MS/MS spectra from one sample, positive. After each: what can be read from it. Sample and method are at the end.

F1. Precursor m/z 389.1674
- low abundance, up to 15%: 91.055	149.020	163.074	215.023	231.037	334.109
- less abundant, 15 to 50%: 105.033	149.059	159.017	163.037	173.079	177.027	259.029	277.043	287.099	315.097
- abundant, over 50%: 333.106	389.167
Precursor loses C4H8 to 333.106. Small ions: 91.055 C7H7+. Often a marker: 91.055 (benzyl or tropylium); isomers are possible. Observed at 342 s.

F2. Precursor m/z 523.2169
- low abundance, up to 15%: 143.087	157.102 [C12H13+]	223.108	239.128 [C13H19O4+]	261.111 [C13H18NaO4+]	262.113	404.175	520.325
- less abundant, 15 to 50%: 117.069 [C9H9+]	163.076 [C10H11O2+]	201.127	283.130 [C16H20NaO3+]	343.152 [C18H24NaO5+]	403.175	464.198	521.343
- abundant, over 50%: 463.195 [C22H32NaO9+]	523.215 [C24H36NaO11+ precursor]
Likely formula C24H36O11 ([M+Na]+, ion C24H36NaO11+). Observed at 299 s.

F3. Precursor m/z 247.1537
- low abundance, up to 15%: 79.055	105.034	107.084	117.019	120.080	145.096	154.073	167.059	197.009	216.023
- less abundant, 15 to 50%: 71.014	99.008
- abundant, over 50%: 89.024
Ranked ion formulas (unconfirmed): C12H23O5+ 0.75. Top candidate: [M+H]+ of C12H22O5. Under C12H23O5+: assigned ions: 117.019 C4H5O4+, 105.034 C7H5O+, 99.008 C4H3O3+, 89.024 C3H5O3+, 79.055 C6H7+, 71.014 C3H3O2+. Observed at 321 s.

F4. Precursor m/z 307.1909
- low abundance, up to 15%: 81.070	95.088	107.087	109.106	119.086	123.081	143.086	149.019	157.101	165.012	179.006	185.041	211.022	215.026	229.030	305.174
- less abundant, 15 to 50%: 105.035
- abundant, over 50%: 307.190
Likely formula C18H26O4 ([M+H]+, ion C18H27O4+). Observed at 268 s.

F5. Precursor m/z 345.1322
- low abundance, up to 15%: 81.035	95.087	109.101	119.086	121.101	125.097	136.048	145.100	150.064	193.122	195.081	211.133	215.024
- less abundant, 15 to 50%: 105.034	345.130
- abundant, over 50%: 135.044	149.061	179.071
Small ions: 125.097 C8H13O+, 121.101 C9H13+, 119.086 C9H11+, 109.101 C8H13+, 81.035 C5H5O+. Observed at 297 s.

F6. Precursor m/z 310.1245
- low abundance, up to 15%: 71.014	86.991	100.022 [C4H6NS+]	167.959	168.953	184.967
- less abundant, 15 to 50%: 116.017 [C4H6NOS+]	118.032 [C4H8NOS+]
- abundant, over 50%: 166.957 [C3H4O4PS+]
Ion formula probably C12H25NO4PS+. Observed at 298 s.
Structure candidates for C12H24NO4PS [M+H]+, most likely first: CCCCOP(=O)(OCCCC)SC=CC(=O)NC (in silico): 13% | none of these: 87%

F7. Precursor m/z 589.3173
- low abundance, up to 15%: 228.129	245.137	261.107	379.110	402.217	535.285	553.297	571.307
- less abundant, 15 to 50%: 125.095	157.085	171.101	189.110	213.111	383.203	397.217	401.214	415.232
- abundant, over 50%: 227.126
Precursor loses H2O to 571.307, 2 H2O to 553.297. Observed at 336 s.

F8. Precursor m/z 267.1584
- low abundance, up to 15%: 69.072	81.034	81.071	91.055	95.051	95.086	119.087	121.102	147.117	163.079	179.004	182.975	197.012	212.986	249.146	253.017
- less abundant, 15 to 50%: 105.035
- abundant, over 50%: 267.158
Precursor loses C6H10O4 to 121.102. Small ions: 147.117 C11H15+, 121.102 C9H13+, 95.086 C7H11+, 91.055 C7H7+, 81.071 C6H9+. Often a marker: 91.055 (benzyl or tropylium); isomers are possible. Observed at 277 s.

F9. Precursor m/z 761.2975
- low abundance, up to 15%: 241.132	300.141	301.149	379.112	398.238	399.244	457.158 [C18H25N4O10+]	458.157	477.173
- less abundant, 15 to 50%: 476.172
- abundant, over 50%: 299.138	475.168
[M+H]+ of C39H44N4O12; a weak lead is C=CC1=C(C)C(=Cc2[nH]c(Cc3[nH]c(C=C4NC(=O)C(C)=C4C=C)c(C)c3CCC(=O)O)c(CCC(=O)OC3C(O)OC(C(=O)O)C(O)C3O)c2C)NC1=O or something close to it. Observed at 332 s.
Structure candidates for C39H44N4O12 [M+H]+, most likely first: Bilirubin glucuronide, C=CC1=C(C)C(=Cc2[nH]c(Cc3[nH]c(C=C4NC(=O)C(C)=C4C=C)c(C)c3CCC(=O)O)c(CCC(=O)OC3OC(C(=O)O)C(O)C(O)C3O)c2C)NC1=O: 22% | mono(glucosyluronic acid)bilirubin, C=CC1=C(C)C(=Cc2[nH]c(Cc3[nH]c(C=C4NC(=O)C(C)=C4C=C)c(C)c3CCC(=O)OC3OC(C(=O)O)C(O)C(O)C3O)c(CCC(=O)O)c2C)NC1=O: 13% | C=CC1=C(C)C(=Cc2[nH]c(Cc3[nH]c(C=C4NC(=O)C(C)=C4C=C)c(C)c3CCC(=O)O)c(CCC(=O)OC3C(O)OC(C(=O)O)C(O)C3O)c2C)NC1=O: 12% | C=CC1=C(C)C(=Cc2[nH]c(Cc3[nH]c(C=C4NC(=O)C(C)=C4C=C)c(C)c3CCC(=O)OC3C(O)C(O)OC(C(=O)O)C3O)c(CCC(=O)O)c2C)NC1=O: 4% | C=CC1=C(C)C(=Cc2[nH]c(Cc3[nH]c(C=C4NC(=O)C(C)=C4C=C)c(C)c3CCC(=O)O)c(CCC(=O)OC3C(O)C(O)OC(C(=O)O)C3O)c2C)NC1=O: 3% | none of these: 46%

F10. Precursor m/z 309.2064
- low abundance, up to 15%: 79.057	81.072	95.086 [C7H11+]	107.087 [C8H11+]	109.067	109.101 [C8H13+]	121.103 [C9H13+]	125.096 [C8H13O+]	135.081 [C9H11O+]	135.117 [C10H15+]	137.098	149.062	149.096 [C10H13O+]	151.113 [C10H15O+]	165.091 [C10H13O2+]
- less abundant, 15 to 50%: 105.034 [C7H5O+]	307.190
- abundant, over 50%: 309.205 [C18H29O4+ precursor]
Ion formula probably C18H29O4+. Observed at 278 s.

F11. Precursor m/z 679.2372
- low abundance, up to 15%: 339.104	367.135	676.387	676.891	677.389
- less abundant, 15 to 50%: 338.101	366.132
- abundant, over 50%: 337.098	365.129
Ranked ion formulas (unconfirmed): C36H39O13+ 0.16. Observed at 393 s.

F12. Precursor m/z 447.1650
- low abundance, up to 15%: 150.027	150.063	163.075	193.049	193.086	227.127	229.069	241.144	327.141
- less abundant, 15 to 50%: 105.034 [C7H5O+]	149.024 [C8H5O3+]
- abundant, over 50%: 149.060 [C9H9O2+]
Ion formula probably C23H27O9+. Observed at 306 s.
Structure candidates for C23H26O9 [M+H]+, most likely first: O=C(OCCOCCOC(=O)c1ccccc1C(=O)OCCOCCO)c1ccccc1 (in silico): 9% | O=C(OCCOCCOCCOCCOC(=O)c1ccccc1C(=O)O)c1ccccc1 (in silico): 3% | none of these: 88%

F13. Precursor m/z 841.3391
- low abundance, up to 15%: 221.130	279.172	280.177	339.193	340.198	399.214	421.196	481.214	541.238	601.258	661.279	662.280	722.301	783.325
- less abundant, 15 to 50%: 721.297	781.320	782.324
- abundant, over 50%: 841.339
Precursor loses C2H4O2 to 781.320, C6H12O6 to 661.279. Observed at 340 s.

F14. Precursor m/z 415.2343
- low abundance, up to 15%: 83.086 [C6H11+]	123.081 [C8H11O+]	133.102 [C10H13+]	135.080 [C9H11O+]	149.061 [C9H9O2+]	153.092 [C9H13O2+]	175.112 [C12H15O+]	193.122 [C12H17O2+]	228.132	235.134 [C14H19O3+]
- less abundant, 15 to 50%: 107.087 [C8H11+]	171.101 [C9H15O3+]	189.111	227.128 [C12H19O4+]	261.112	415.235 [C21H35O8+ precursor]
- abundant, over 50%: 97.102 [C7H13+]	125.097 [C8H13O+]
Ion formula probably C21H35O8+. Observed at 289 s.

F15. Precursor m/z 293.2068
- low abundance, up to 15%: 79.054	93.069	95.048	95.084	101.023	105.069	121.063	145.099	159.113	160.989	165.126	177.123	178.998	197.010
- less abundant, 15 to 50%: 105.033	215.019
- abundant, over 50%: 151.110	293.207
Small ions: 101.023 C4H5O3+. Observed at 371 s.

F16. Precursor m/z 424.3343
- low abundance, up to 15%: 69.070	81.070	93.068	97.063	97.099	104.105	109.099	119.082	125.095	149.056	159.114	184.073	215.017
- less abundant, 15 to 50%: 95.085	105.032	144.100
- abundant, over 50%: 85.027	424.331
Small ions: 95.085 C7H11+, 81.070 C6H9+, 69.070 C5H9+. Observed at 388 s.

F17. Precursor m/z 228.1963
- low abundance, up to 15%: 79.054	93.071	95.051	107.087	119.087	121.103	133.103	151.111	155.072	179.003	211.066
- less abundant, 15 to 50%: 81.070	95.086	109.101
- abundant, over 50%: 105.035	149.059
Ion formula probably C13H26NO2+. The call may need more than this one scan. Observed at 297 s.

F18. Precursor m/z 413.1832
- low abundance, up to 15%: 89.061	95.050 [C6H7O+]	105.070 [C8H9+]	113.060 [C6H9O2+]	117.071 [C9H9+]	133.101 [C10H13+]	147.117	150.065	157.102	159.066 [C7H11O4+]	167.109	175.114	193.084	235.134 [C14H19O3+]
- less abundant, 15 to 50%: 105.034 [C7H5O+]	259.095	261.110
- abundant, over 50%: 149.060 [C9H9O2+]
Ion formula probably C20H29O9+. Observed at 284 s.

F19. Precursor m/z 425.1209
- low abundance, up to 15%: 99.044 [C5H7O2+]	123.080 [C8H11O+]	150.065	151.076 [C9H11O2+]	161.093	164.081	173.132	209.076	233.042 [C10H10NaO5+]	233.072	261.109	297.133	422.295	423.236
- less abundant, 15 to 50%: 105.034 [C7H5O+]	149.060 [C9H9O2+]	163.076 [C10H11O2+]
- abundant, over 50%: 425.122 [C21H22NaO8+ precursor]
Ion formula probably C21H22NaO8+. Observed at 303 s.

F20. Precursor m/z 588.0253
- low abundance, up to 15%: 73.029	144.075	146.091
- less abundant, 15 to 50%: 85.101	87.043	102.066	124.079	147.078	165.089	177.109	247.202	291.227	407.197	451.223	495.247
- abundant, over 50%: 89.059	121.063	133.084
Small ions: 89.059 C4H9O2+, 85.101 C6H13+, 73.029 C3H5O2+. Often a marker: 89.059 (polyethylene glycol unit); isomers are possible. Observed at 409 s.

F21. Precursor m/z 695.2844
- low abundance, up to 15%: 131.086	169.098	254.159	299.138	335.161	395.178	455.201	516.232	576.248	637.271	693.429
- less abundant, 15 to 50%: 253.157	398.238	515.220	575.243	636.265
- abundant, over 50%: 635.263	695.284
Precursor loses C2H4O2 to 635.263, C6H12O6 to 515.220. Small ions: 131.086 C10H11+. Observed at 330 s.

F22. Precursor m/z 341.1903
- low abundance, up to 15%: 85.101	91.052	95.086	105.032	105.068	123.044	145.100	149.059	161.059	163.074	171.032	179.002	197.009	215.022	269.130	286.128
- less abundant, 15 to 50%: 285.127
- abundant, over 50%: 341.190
Precursor loses C4H8 to 285.127. Small ions: 95.086 C7H11+, 85.101 C6H13+. Observed at 350 s.

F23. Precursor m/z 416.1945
- low abundance, up to 15%: 99.044 [C5H7O2+]	107.086	123.044	150.065	160.990	163.077	167.072	179.004	193.085	197.013	215.025	233.104 [C10H17O6+]	261.111	295.086	313.098	323.081
- less abundant, 15 to 50%: 105.035
- abundant, over 50%: 149.061 [C9H9O2+]
Ion formula probably C19H30NO9+. Observed at 267 s.
Structure candidates for C19H26O9 [M+NH4]+, most likely first: O=C(O)CCC(=O)OCCOCCOCCOCCOC(=O)c1ccccc1 (in silico): 17% | none of these: 83%

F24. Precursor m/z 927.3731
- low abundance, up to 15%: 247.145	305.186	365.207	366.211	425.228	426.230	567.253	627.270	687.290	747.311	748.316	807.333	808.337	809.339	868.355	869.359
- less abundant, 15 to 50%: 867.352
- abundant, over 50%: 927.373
Precursor loses C2H4O2 to 867.352, C6H12O6 to 747.311. Observed at 351 s.

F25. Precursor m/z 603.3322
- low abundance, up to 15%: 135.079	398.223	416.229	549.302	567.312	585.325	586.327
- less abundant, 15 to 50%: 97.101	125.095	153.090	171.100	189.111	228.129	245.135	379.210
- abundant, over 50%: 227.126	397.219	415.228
Precursor loses H2O to 585.325, 2 H2O to 567.312. Small ions: 97.101 C7H13+. Observed at 347 s.

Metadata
Source: Homo sapiens
MS platform: maXis
Preparation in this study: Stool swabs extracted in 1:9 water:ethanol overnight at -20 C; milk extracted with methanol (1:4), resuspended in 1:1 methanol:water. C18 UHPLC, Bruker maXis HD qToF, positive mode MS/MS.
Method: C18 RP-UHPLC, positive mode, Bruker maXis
Clinical group: preterm infant
Material: infant stool
Title: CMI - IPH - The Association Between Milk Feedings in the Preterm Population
